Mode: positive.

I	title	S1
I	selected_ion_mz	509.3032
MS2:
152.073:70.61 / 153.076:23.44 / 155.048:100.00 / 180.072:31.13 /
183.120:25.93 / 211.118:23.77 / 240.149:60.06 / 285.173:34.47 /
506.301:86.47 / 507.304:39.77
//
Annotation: No confident formula. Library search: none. Observed at 3.1 min.

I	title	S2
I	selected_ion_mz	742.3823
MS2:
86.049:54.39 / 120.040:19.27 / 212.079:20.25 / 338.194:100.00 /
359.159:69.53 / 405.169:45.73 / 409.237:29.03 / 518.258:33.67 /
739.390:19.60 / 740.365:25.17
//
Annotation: No confident formula. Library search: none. Observed at 3.6 min.

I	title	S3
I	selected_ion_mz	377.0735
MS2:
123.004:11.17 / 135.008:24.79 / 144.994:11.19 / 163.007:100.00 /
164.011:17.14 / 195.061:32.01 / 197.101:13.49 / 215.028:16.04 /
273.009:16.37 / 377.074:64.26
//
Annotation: No confident formula. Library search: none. Observed at 1.8 min.

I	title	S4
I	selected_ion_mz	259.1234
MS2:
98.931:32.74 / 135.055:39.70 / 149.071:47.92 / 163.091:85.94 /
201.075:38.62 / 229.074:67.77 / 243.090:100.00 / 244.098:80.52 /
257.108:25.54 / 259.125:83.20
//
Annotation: Tentative formulas, best first: C10H19N4O2S+ (63% of fragment height). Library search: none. Observed at 3.8 min.

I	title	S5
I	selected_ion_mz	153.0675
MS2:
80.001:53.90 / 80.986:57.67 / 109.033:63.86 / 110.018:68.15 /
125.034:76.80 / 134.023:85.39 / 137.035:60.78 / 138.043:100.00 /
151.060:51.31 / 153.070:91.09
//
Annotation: Tentative composition C7H9N2O2+. A better scan would help confirm this. Observed at 2.4 min.

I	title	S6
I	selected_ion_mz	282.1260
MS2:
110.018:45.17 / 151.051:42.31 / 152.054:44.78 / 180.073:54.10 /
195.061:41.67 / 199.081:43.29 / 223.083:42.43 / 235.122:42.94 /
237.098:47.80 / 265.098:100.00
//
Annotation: Losses from the precursor: NH3 to 265.098. No confident formula. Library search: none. Observed at 2.3 min.

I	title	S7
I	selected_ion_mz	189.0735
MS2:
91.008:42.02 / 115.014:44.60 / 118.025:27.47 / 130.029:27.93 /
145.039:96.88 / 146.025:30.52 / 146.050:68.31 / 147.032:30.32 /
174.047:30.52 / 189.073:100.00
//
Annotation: No confident formula. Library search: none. Observed at 3.7 min.

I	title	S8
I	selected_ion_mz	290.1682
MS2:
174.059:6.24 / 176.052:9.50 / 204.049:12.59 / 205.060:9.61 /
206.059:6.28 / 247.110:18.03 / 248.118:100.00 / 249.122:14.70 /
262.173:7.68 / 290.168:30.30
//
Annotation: Tentative formulas, best first: C16H21FN3O+ (45% of fragment height). Top candidate: [M+H]+ of C16H20FN3O. Assuming C16H21FN3O+: fragments: 262.173 C15H21FN3+, 248.118 C13H15FN3O+, 176.052 C10H7FNO+. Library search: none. Observed at 3.9 min.

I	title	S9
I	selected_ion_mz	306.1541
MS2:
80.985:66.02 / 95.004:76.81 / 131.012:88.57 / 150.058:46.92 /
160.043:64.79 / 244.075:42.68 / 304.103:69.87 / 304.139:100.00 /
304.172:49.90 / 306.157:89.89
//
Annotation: Tentative composition C13H24NO7+. This spectrum alone may not be enough to confirm it. Much of the strong signal is not assigned to this ion. Observed at 2.8 min.

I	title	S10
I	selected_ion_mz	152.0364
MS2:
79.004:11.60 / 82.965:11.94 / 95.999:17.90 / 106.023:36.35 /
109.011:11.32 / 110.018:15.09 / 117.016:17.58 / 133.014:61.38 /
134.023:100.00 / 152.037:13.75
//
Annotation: No confident formula. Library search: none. Observed at 2.8 min.

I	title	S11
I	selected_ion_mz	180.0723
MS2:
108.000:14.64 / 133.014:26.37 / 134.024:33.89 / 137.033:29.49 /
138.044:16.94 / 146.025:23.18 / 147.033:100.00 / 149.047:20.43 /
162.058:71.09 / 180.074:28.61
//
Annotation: No confident formula. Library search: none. Observed at 3.7 min.

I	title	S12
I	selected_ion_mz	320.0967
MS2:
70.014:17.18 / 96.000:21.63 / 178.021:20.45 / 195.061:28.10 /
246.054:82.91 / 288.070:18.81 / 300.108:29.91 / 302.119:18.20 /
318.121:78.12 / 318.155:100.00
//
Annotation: Losses from the precursor: CH4O to 288.070. No confident formula. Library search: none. Observed at 2.4 min.

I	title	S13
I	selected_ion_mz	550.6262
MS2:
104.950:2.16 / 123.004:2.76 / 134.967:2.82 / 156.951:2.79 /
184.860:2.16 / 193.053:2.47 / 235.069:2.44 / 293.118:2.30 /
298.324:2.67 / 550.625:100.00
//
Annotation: Likely inorganic or metal-containing ion. A better scan would help confirm this. Estimated probability 0.77. Observed at 8.0 min.

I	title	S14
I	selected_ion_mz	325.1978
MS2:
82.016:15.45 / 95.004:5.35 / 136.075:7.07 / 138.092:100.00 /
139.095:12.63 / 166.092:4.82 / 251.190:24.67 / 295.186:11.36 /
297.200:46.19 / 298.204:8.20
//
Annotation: Losses from the precursor: CH2O to 295.186. No confident formula. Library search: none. Observed at 4.2 min.

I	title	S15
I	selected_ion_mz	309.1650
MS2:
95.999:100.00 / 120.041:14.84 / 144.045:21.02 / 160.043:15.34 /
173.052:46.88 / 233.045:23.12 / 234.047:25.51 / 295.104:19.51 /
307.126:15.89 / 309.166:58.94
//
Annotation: Reads as calcium adduct ion (CaC10H29N4O2S+). Estimated probability 0.59. Observed at 3.1 min.

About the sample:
Organisms in the study include: Paenibacillus peoriae KCTC 3763, Pseudomonas fluorescens
MS platform: impact HD
Time: day 0
Material: ground coffee culture extract
Extract: 50% methanol in water
Project: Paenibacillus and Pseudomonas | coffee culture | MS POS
